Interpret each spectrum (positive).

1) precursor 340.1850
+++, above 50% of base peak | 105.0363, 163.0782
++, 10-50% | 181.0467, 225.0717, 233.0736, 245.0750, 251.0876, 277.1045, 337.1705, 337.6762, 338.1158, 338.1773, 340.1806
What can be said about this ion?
The ion is C19H27NNaO3+. Another ion of the same compound would help confirm this. Much of the strong signal is not assigned to this ion. It comes off at 3.5 min.

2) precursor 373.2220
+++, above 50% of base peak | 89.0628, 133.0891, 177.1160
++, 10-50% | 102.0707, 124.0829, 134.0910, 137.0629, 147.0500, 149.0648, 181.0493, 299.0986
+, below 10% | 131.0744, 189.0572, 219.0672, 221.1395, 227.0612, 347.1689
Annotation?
The ion is C19H33O7+. This scan alone may not settle the call. Much of the strong signal is not assigned to this ion. It comes off at 3.6 min.

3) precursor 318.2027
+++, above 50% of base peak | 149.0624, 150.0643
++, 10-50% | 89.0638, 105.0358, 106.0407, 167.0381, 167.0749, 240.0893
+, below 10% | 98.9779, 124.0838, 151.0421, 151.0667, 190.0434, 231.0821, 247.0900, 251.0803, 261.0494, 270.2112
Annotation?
The ion is C19H28NO3+. This scan alone may not settle the call. Much of the strong signal is not assigned to this ion. It comes off at 3.5 min.

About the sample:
Sample origin: Homo sapiens
Acquired on: maXis
Preparation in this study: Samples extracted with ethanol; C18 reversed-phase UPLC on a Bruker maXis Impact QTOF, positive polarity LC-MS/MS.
Method: C18 RP-UPLC maXis Impact positive mode
Clinical group: healthy late preterm infant
Material: skin swab
MassIVE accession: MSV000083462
